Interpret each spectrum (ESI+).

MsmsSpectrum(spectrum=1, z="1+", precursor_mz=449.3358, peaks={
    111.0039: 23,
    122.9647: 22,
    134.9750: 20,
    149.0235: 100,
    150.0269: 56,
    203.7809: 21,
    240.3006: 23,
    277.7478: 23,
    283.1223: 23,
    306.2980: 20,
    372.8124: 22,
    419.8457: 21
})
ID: Ion formula probably C26H45N2O4+. Eluted at 1977 s.

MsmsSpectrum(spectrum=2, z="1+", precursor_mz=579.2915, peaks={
    95.0851: (22, "C7H11+"),
    97.1007: (10, "C7H13+"),
    109.1009: (17, "C8H13+"),
    111.1165: (4, "C8H15+"),
    111.1467: 3,
    123.1169: (10, "C9H15+"),
    128.9536: 7,
    137.1320: (6, "C10H17+"),
    232.7501: 3,
    239.2362: (5, "C16H31O+"),
    296.7205: 4,
    301.1406: (100, "C16H22NaO4+"),
    301.2055: 4,
    357.1473: (4, "C22H22NaO3+"),
    562.7031: 3
})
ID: Ion formula probably C32H44NaO8+. Eluted at 1983 s.

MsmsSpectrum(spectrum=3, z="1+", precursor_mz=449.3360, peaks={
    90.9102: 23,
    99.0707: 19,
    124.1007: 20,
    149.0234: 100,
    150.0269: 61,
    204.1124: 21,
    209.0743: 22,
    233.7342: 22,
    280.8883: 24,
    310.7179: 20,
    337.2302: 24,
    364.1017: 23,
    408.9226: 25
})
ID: Ion formula probably C26H45N2O4+. Eluted at 1990 s.

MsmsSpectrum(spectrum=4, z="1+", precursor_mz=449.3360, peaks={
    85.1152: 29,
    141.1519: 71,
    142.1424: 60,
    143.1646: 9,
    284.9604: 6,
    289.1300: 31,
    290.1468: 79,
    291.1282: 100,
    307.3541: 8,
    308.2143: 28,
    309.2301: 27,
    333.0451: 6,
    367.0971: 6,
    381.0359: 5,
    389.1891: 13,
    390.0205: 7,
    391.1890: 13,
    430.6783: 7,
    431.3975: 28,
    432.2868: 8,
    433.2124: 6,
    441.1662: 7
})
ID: Ion formula probably C26H45N2O4+. This scan alone may not settle the call. Some main peaks are unassigned, so the spectrum may be mixed. Eluted at 1991 s.

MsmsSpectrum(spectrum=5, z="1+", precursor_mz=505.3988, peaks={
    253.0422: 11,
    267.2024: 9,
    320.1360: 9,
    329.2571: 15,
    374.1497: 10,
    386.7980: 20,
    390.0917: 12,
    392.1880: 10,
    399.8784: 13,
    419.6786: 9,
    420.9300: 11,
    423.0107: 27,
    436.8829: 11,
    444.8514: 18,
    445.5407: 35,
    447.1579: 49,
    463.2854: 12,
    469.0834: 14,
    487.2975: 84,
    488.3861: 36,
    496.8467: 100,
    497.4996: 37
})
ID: Ion formula probably C30H53N2O4+. This scan alone may not settle the call. Some main peaks are unassigned, so the spectrum may be mixed. Eluted at 1993 s.

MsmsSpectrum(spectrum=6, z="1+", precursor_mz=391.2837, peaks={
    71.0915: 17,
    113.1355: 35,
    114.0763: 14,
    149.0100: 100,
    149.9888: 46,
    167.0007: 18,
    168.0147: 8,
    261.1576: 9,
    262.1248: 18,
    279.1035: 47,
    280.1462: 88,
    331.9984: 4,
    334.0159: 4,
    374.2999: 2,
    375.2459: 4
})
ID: Ion formula probably C24H39O4+. This scan alone may not settle the call. Some main peaks are unassigned, so the spectrum may be mixed. Eluted at 1995 s.

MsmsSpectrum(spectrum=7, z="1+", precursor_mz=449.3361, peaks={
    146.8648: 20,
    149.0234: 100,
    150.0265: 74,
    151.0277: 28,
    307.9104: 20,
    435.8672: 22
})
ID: Ion formula probably C26H45N2O4+. This scan alone may not settle the call. Eluted at 2004 s.

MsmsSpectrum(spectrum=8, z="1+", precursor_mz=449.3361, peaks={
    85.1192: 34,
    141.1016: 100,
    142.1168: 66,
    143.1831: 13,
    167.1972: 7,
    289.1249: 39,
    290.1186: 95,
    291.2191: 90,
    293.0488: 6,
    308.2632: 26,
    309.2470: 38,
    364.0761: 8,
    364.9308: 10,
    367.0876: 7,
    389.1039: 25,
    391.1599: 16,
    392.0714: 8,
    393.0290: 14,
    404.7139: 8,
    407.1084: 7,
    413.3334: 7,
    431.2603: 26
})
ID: Ion formula probably C26H45N2O4+. This scan alone may not settle the call. Eluted at 2004 s.

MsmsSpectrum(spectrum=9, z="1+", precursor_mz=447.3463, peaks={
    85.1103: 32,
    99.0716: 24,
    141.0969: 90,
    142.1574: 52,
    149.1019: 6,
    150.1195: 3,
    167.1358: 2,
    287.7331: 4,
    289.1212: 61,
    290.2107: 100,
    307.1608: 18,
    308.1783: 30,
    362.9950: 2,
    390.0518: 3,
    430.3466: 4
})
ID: Ion formula probably C28H47O4+. This scan alone may not settle the call. Some main peaks are unassigned, so the spectrum may be mixed. Eluted at 2009 s.

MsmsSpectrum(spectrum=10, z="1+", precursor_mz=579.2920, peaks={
    95.0853: (18, "C7H11+"),
    97.1012: (8, "C7H13+"),
    109.1011: (14, "C8H13+"),
    110.0834: 3,
    123.1167: (5, "C9H15+"),
    143.1083: 3,
    154.9384: 3,
    158.8508: 3,
    162.8689: 3,
    173.9027: 2,
    194.8325: 3,
    195.0634: 3,
    266.2570: 4,
    301.1407: (100, "C16H22NaO4+"),
    301.2122: 3,
    406.4446: 3,
    439.8495: 3,
    441.1934: 3,
    511.9799: 3,
    528.6100: 3,
    538.9044: 3
})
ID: Ion formula probably C32H44NaO8+. Eluted at 2009 s.

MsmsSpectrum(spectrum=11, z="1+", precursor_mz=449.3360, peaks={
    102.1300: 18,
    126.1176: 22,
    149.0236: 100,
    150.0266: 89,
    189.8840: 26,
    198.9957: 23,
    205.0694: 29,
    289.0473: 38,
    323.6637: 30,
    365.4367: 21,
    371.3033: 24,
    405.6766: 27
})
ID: Ion formula probably C26H45N2O4+. Eluted at 2016 s.

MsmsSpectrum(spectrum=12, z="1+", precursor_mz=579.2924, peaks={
    95.0852: (24, "C7H11+"),
    97.1007: (14, "C7H13+"),
    104.0421: 3,
    109.1011: (17, "C8H13+"),
    110.1038: 4,
    123.1166: (8, "C9H15+"),
    126.0084: 4,
    128.9536: 8,
    143.9824: 4,
    239.2382: 8,
    267.2664: 4,
    267.3257: 3,
    301.1406: (100, "C16H22NaO4+"),
    340.0999: 3,
    405.2639: 4,
    412.6874: 3,
    465.1847: 3,
    574.9519: 4
})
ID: Ion formula probably C32H44NaO8+. Eluted at 2022 s.

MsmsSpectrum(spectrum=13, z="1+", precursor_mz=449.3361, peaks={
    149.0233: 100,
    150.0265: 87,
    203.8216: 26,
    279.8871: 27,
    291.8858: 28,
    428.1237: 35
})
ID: Ion formula probably C26H45N2O4+. Eluted at 2030 s.

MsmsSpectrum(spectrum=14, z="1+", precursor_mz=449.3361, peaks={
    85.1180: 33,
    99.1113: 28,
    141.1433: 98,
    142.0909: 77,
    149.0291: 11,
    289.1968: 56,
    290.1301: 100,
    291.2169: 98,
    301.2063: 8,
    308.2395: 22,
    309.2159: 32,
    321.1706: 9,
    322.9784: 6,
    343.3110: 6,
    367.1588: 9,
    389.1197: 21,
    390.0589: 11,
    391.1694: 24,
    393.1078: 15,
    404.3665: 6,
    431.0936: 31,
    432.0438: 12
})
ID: Ion formula probably C26H45N2O4+. This scan alone may not settle the call. Some main peaks are unassigned, so the spectrum may be mixed. Eluted at 2030 s.

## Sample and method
Organism: Homo sapiens
Preparation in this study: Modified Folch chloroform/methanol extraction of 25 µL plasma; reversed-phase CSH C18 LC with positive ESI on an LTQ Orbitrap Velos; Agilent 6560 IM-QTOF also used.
This injection: extract: modified Folch chloroform/methanol; material: plasma; method: LC-MS positive mode, Orbitrap Velos, CSH column
Dataset: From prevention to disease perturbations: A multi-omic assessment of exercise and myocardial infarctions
